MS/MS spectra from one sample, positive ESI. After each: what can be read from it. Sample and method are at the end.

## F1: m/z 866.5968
81.0698 8 C6H9+
93.0697 10 C7H9+
95.0854 10 C7H11+
105.0697 8 C8H9+
107.0854 11 C8H11+
119.0853 10 C9H11+
121.1012 8 C9H13+
131.0854 9 C10H11+
133.1014 7 C10H13+
143.0860 6 C11H11+
145.1011 16 C11H13+
157.1008 11 C12H13+
159.1165 14 C12H15+
171.1160 8 C13H15+
183.1165 8 C14H15+
185.1321 9 C14H17+
197.1325 9 C15H17+
211.1482 8 C16H19+
245.1534 7 C16H21O2+
253.1943 7 C19H25+
255.2097 8 C19H27+
335.2367 10 C24H31O+
353.2465 100 C24H33O2+
371.2569 82 C24H35O3+
389.2674 89 C24H37O4+
407.2784 22 C24H39O5+
425.2884 24 C24H41O6+
442.3163 8 C24H44NO6+
Best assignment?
Ion C48H84NO12+, likely [2M+NH4]+ of C24H40O6; structure open. Class: Steroids and steroid derivatives. This ion alone may not settle the call. Estimated probability 0.90. It comes off at 336 s.

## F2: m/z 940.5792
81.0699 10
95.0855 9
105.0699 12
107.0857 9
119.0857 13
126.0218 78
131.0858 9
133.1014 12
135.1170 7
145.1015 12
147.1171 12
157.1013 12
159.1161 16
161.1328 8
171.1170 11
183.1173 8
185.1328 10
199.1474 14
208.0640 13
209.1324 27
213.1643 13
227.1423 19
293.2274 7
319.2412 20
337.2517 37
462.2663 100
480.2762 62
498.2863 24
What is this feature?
Low-mass fragments fit 171.1170 C13H15+, 161.1328 C12H17+, 159.1161 C12H15+, 157.1013 C12H13+, 147.1171 C11H15+, 145.1015 C11H13+, 135.1170 C10H15+, 133.1014 C10H13+, 131.0858 C10H11+, 119.0857 C9H11+, 107.0857 C8H11+, 105.0699 C8H9+, 95.0855 C7H11+, 81.0699 C6H9+. Formula: undetermined. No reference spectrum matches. It comes off at 339 s.

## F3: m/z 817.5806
67.0542 13 C5H7+
81.0697 22 C6H9+
93.0697 16 C7H9+
95.0854 18 C7H11+
105.0698 20 C8H9+
107.0854 16 C8H11+
109.1010 17 C8H13+
119.0853 16 C9H11+
121.1010 13 C9H13+
131.0854 11 C10H11+
133.1010 18 C10H13+
135.1167 15 C10H15+
145.1010 14 C11H13+
147.1166 19 C11H15+
159.1166 33 C12H15+
160.1199 14
161.1324 18 C12H17+
173.1322 13 C13H17+
199.1481 9 C15H19+
213.1635 9 C16H21+
337.2513 16 C24H33O+
338.2549 18
355.2623 85 C24H35O2+
356.2655 100
357.2684 27
373.2726 69 C24H37O3+
374.2761 80
375.2794 24
Annotation?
Ion formula C48H81O10+; adduct and structure open. Estimated probability 0.91. It comes off at 342 s.

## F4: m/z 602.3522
55.0544 10 C4H7+
81.0698 18 C6H9+
85.0282 16 C4H5O2+
93.0698 15 C7H9+
95.0854 17 C7H11+
105.0696 18 C8H9+
107.0853 19 C8H11+
119.0855 17 C9H11+
131.0852 11 C10H11+
133.1007 16 C10H13+
145.1009 19 C11H13+
147.1168 12 C11H15+
157.1011 16 C12H13+
159.1166 18 C12H15+
171.1169 10 C13H15+
185.1319 10 C14H17+
199.1479 14 C15H19+
209.1325 15 C16H17+
211.1482 13 C16H19+
213.1631 15 C16H21+
319.2414 15 C24H31+
337.2515 20
355.2621 25
373.2734 14 C24H37O3+
495.2738 13
513.2841 98 C30H41O7+ loss of H11NO4
531.2947 100 C30H43O8+ loss of H9NO3
549.3046 19 C30H45O9+ loss of 2 H2O + NH3
Which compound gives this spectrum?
[M+NH4]+ of C30H48O11; a weak lead is choloyl-24-O-(beta-glucuronate), CC(CCC(=O)OC1OC(C(=O)O)C(O)C(O)C1O)C1CCC2C3C(O)CC4CC(O)CCC4(C)C3CC(O)C12C or something close to it. Class: Steroids and steroid derivatives. Estimated probability 0.52. It comes off at 335 s.
Chance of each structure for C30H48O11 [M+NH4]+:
choloyl-24-O-(beta-glucuronate), CC(CCC(=O)OC1OC(C(=O)O)C(O)C(O)C1O)C1CCC2C3C(O)CC4CC(O)CCC4(C)C3CC(O)C12C 0.16
Cholic acid glucuronide, CC(CCC(=O)O)C1CCC2C3C(O)CC4CC(OC5OC(C(=O)O)C(O)C(O)C5O)CCC4(C)C3CC(O)C12C 0.05
none of these 0.79

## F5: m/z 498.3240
81.0697 10 C6H9+
90.0373 10 C3H8NS+
93.0698 8 C7H9+
98.0599 41 C5H8NO+
100.0755 9 C5H10NO+
105.0698 11 C8H9+
107.0855 13 C8H11+
108.0475 100 C3H10NOS+
126.0220 17 C2H8NO3S+
145.1009 11 C11H13+
157.1011 10 C12H13+
159.1166 9 C12H15+
171.1165 10 C13H15+
185.1324 12 C14H17+
209.1320 11 C16H17+
211.1469 11 C16H19+
213.1633 11 C16H21+
227.1422 10 C16H19O+
295.2398 10
319.2408 30 C24H31+
337.2512 48 C24H33O+
380.2938 57 C26H38NO+
398.3051 28 C26H40NO2+
426.2812 9 C27H40NOS+ loss of H8O4
444.2921 83 C27H42NO2S+ loss of 3 H2O
462.3085 37
480.3199 20
498.3229 15 C27H48NO5S+ (precursor)
Best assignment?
[M+H]+ of C27H47NO5S; best candidate, uncertain: CC(CCC(=O)NCCS(C)=O)C1CCC2C3C(O)CC4CC(O)CCC4(C)C3CC(O)C12C. Class: Steroids and steroid derivatives. Estimated probability 0.58. It comes off at 335 s.
Chance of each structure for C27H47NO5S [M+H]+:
CC(CCC(=O)NCCS(C)=O)C1CCC2C3C(O)CC4CC(O)CCC4(C)C3CC(O)C12C 0.58
none of these 0.42

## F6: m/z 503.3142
81.0697 10 C6H9+
93.0698 7 C7H9+
95.0854 10 C7H11+
105.0697 7 C8H9+
107.0854 11 C8H11+
109.1011 7 C8H13+
119.0854 8 C9H11+
121.1010 13 C9H13+
126.0218 21 C2H8NO3S+
131.0856 4
133.1010 8 C10H13+
135.1165 7 C10H15+
145.1010 6 C11H13+
147.1167 7 C11H15+
149.1325 5 C11H17+
159.1166 6 C12H15+
161.1322 9 C12H17+
173.1324 6 C13H17+
175.1478 9 C13H19+
187.1478 5 C14H19+
199.1472 4 C15H19+
201.1635 16 C15H21+
215.1788 5 C16H23+
283.2411 18
307.2406 9
325.2520 13 C23H33O+
450.2662 100 C25H40NO4S+ loss of 2 H2O + NH3
468.2769 14 C25H42NO5S+ loss of H2O + NH3
Best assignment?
[M+NH4]+ of C25H43NO6S; best candidate, uncertain: CC(CC(=O)NCCS(=O)(=O)O)C1CCC2C3C(O)CC4CC(O)CCC4(C)C3CCC12C. Class: Steroids and steroid derivatives. Estimated probability 0.61. It comes off at 336 s.
Chance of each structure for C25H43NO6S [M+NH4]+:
CC(CC(=O)NCCS(=O)(=O)O)C1CCC2C3C(O)CC4CC(O)CCC4(C)C3CCC12C 0.61
CC(CC(=O)NCCS(=O)(=O)O)C1CCC2C1C(C)CC1C2C(O)CC2CC(O)CCC21C 0.08
none of these 0.31

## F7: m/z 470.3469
81.0699 4 C6H9+
93.0698 6 C7H9+
95.0857 5 C7H11+
105.0701 7 C8H9+
107.0859 5 C8H11+
109.1011 4 C8H13+
119.0848 5 C9H11+
131.0857 3
133.1014 3
143.0856 3
145.1014 9 C11H13+
157.1013 5 C12H13+
159.1176 6
183.1171 3
185.1322 4 C14H17+
197.1323 3
211.1487 5 C16H19+
245.1541 4
253.1954 6 C19H25+
255.2126 6
299.2008 4
335.2361 6
353.2466 100 C24H33O2+
371.2569 91 C24H35O3+ loss of C2H13NO3
389.2678 23 C24H37O4+ loss of C2H11NO2
407.2802 7 C24H39O5+ loss of C2H9NO
425.2906 4 C24H41O6+ loss of C2H7N
470.3469 14 C26H48NO6+ (precursor)
Which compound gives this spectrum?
Ion C26H48NO6+, likely [M+NH4]+ of C26H44O6; structure open. Class: Steroids and steroid derivatives. Estimated probability 0.74. It comes off at 336 s.

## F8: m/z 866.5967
81.0697 9 C6H9+
93.0699 10 C7H9+
95.0855 14 C7H11+
105.0697 15 C8H9+
107.0854 15 C8H11+
109.1010 8 C8H13+
119.0853 10 C9H11+
121.1008 10 C9H13+
131.0852 9 C10H11+
133.1012 9 C10H13+
145.1014 14 C11H13+
147.1168 15 C11H15+
157.1007 9 C12H13+
159.1165 20 C12H15+
161.1322 17 C12H17+
173.1318 10 C13H17+
199.1481 8 C15H19+
201.1631 9 C15H21+
213.1636 15 C16H21+
253.1947 38 C19H25+
255.2102 100 C19H27+
283.2412 23 C21H31+
293.2261 9 C22H29+
353.2465 58 C24H33O2+
371.2571 90 C24H35O3+
389.2675 87 C24H37O4+
407.2776 43 C24H39O5+
425.2881 9 C24H41O6+
Which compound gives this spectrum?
Ion C48H84NO12+, likely [2M+NH4]+ of C24H40O6; structure open. Class: Steroids and steroid derivatives. This ion alone may not settle the call. Estimated probability 0.90. It comes off at 340 s.

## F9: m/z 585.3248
79.0540 12 C6H7+
81.0697 23 C6H9+
85.0283 31 C4H5O2+
91.0625 14
93.0700 13 C7H9+
95.0853 17 C7H11+
101.0592 10 C5H9O2+
105.0697 19 C8H9+
107.0852 16 C8H11+
113.0233 15 C5H5O3+
119.0853 15 C9H11+
121.1008 13 C9H13+
131.0853 10 C10H11+
133.1008 13 C10H13+
141.0181 12 C6H5O4+
145.1010 16 C11H13+
147.1169 10 C11H15+
157.1010 19 C12H13+
159.1164 16 C12H15+
185.1321 10 C14H17+
197.1320 10 C15H17+
211.1483 15 C16H19+
213.1635 17 C16H21+
337.2514 20
355.2635 34 C24H35O2+
373.2707 15
513.2835 100 C30H41O7+ loss of H8O4
531.2927 60 C30H43O8+ loss of 3 H2O
What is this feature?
[M+H]+ of C30H48O11; probably Cholic acid glucuronide, CC(CCC(=O)O)C1CCC2C3C(O)CC4CC(OC5OC(C(=O)O)C(O)C(O)C5O)CCC4(C)C3CC(O)C12C or a near isomer. Class: Steroids and steroid derivatives. Estimated probability 0.79. It comes off at 334 s.

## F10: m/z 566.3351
67.0542 22 C5H7+
69.0698 20 C5H9+
81.0699 31 C6H9+
93.0698 29 C7H9+
95.0853 39 C7H11+
105.0698 28 C8H9+
107.0854 37 C8H11+
109.1008 43 C8H13+
119.0855 27 C9H11+
121.1010 18 C9H13+
133.1007 16 C10H13+
145.1008 30 C11H13+
147.1163 23 C11H15+
159.1162 41 C12H15+
171.1165 15 C13H15+
173.1325 23 C13H17+
175.1471 14 C13H19+
213.1630 15 C16H21+
251.1777 17
281.2251 15 C21H29+
283.2406 14 C21H31+
379.2972 50
397.3087 86
415.3201 100
433.3281 81
451.3405 54
469.3521 27 C27H49O6+ loss of H3NO3S
486.3753 18
Best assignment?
Ion C27H52NO9S+, likely [M+NH4]+ of C27H48O9S; structure open. Class: Steroids and steroid derivatives. Estimated probability 0.96. It comes off at 341 s.
Chance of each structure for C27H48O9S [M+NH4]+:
5beta-scymnol sulfate, CC(CCC(O)C(CO)COS(=O)(=O)O)C1CCC2C3C(O)CC4CC(O)CCC4(C)C3CC(O)C12C 0.47
CC(CO)C(CCC(C)C1CCC2C3C(O)CC4CC(O)C(O)CC4(C)C3CC(O)C12C)OS(=O)(=O)O 0.06
none of these 0.47

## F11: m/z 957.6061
81.0696 8 C6H9+
93.0698 9 C7H9+
95.0852 12 C7H11+
105.0698 10 C8H9+
107.0853 10 C8H11+
119.0855 12 C9H11+
121.1008 8 C9H13+
126.0218 88 C2H8NO3S+
133.1007 8 C10H13+
145.1007 12 C11H13+
147.1166 10 C11H15+
157.1007 15 C12H13+
159.1166 18 C12H15+
171.1165 13 C13H15+
183.1164 8 C14H15+
185.1317 11 C14H17+
199.1475 19 C15H19+
208.0629 15 C7H14NO4S+
209.1320 29
213.1631 13 C16H21+
227.1427 27
227.1786 13 C17H23+
319.2410 27
337.2519 45
462.2660 100
480.2770 71 C26H42NO5S+
498.2870 65
516.2983 45 C26H46NO7S+
Which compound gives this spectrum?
Best ion formula, uncertain: C52H90N2NaO8S2+. This ion alone may not settle the call. Estimated probability 0.58. It comes off at 339 s.

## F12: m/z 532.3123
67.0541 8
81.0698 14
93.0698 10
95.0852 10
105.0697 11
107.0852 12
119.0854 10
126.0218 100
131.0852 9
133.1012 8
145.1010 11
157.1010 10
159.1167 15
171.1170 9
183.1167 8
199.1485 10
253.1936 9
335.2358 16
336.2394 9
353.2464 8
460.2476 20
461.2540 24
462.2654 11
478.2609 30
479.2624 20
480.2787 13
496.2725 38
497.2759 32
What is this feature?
Ion C26H47N2O7S+, likely [M+NH4]+ of C26H43NO7S; structure open. Class: Steroids and steroid derivatives. The selected precursor is its M+1 isotope peak. Estimated probability 0.91. It comes off at 334 s.

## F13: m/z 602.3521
81.0696 10 C6H9+
85.0286 6 C4H5O2+
93.0697 8 C7H9+
95.0854 11 C7H11+
105.0697 11 C8H9+
107.0855 12 C8H11+
119.0855 10 C9H11+
131.0857 7 C10H11+
133.1007 8 C10H13+
143.0859 6 C11H11+
145.1008 11 C11H13+
147.1161 7 C11H15+
157.1015 6 C12H13+
159.1167 12 C12H15+
161.1327 6 C12H17+
171.1169 6 C13H15+
199.1473 9 C15H19+
209.1321 7 C16H17+
213.1637 11 C16H21+
227.1433 7 C16H19O+
227.1801 6 C17H23+
319.2412 10 C24H31+
337.2523 11
355.2621 100
373.2727 89 C24H37O3+
513.2832 30 C30H41O7+ loss of H11NO4
531.2939 33 C30H43O8+ loss of H9NO3
549.3010 8
What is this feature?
Ion formula C30H52NO11+; adduct and structure open. Class: Steroids and steroid derivatives. Estimated probability 0.99. It comes off at 339 s.

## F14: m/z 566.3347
81.0697 31 C6H9+
93.0698 24 C7H9+
95.0852 25 C7H11+
105.0698 26 C8H9+
107.0854 32 C8H11+
109.1010 25 C8H13+
119.0853 23 C9H11+
121.1008 20 C9H13+
133.1009 19 C10H13+
145.1013 26 C11H13+
147.1167 18 C11H15+
157.1013 22 C12H13+
159.1168 32 C12H15+
171.1165 22 C13H15+
173.1322 18 C13H17+
199.1479 23 C15H19+
213.1635 19 C16H21+
253.1944 27 C19H25+
281.2260 23 C21H29+
283.2407 23 C21H31+
379.2981 59
397.3090 94
415.3194 100
433.3305 68
451.3405 39
469.3509 39 C27H49O6+ loss of H3NO3S
477.2677 17 C27H41O5S+ loss of H11NO4
495.2762 16 C27H43O6S+ loss of H9NO3
What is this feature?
Ion C27H52NO9S+, likely [M+NH4]+ of C27H48O9S; structure open. Class: Steroids and steroid derivatives. Estimated probability 0.96. It comes off at 333 s.
Chance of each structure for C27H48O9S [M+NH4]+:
5beta-scymnol sulfate, CC(CCC(O)C(CO)COS(=O)(=O)O)C1CCC2C3C(O)CC4CC(O)CCC4(C)C3CC(O)C12C 0.47
CC(CO)C(CCC(C)C1CCC2C3C(O)CC4CC(O)C(O)CC4(C)C3CC(O)C12C)OS(=O)(=O)O 0.06
none of these 0.47

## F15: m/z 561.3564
55.0545 5 C4H7+
79.0542 7 C6H7+
95.0852 8 C7H11+
105.0701 8 C8H9+
119.0856 8 C9H11+
126.0222 30 C2H8NO3S+
133.1010 6 C10H13+
159.1162 6 C12H15+
208.0629 10
209.1325 16
213.1639 9 C16H21+
227.1428 15 C16H19O+
254.7531 6
337.2513 19 C16H37N2O3S+
462.2664 100 C26H40NO4S+ loss of C2H13NO3
480.2755 34 C26H42NO5S+ loss of C2H11NO2
498.2872 9 C26H44NO6S+ loss of C2H9NO
498.3729 7
561.3554 8 C28H53N2O7S+ (precursor)
What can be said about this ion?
Ion C28H53N2O7S+, likely [M+NH4]+ of C28H49NO7S; structure open. Class: Steroids and steroid derivatives. Estimated probability 0.82. It comes off at 341 s.
Chance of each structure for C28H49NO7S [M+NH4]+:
CCOC1CCC2(C)C(C1)CC(O)C1C2CC(O)C2(C)C(C(C)CCC(=O)NCCS(=O)(=O)O)CCC12 (in silico) 0.07
CCOC1CC2CC(O)CCC2(C)C2CC(O)C3(C)C(C(C)CCC(=O)NCCS(=O)(=O)O)CCC3C12 (in silico) 0.06
none of these 0.87

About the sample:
Organism or sample type: Mus musculus
Mass spectrometer: Q Exactive
Preparation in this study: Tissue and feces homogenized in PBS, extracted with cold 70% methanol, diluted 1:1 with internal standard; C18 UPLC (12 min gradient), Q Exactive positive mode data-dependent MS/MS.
Sample metadata: genotype: Baat knockout; material: gallbladder; extract: 70% methanol
Dataset: BAAT knockout mouse metabolome
Accession: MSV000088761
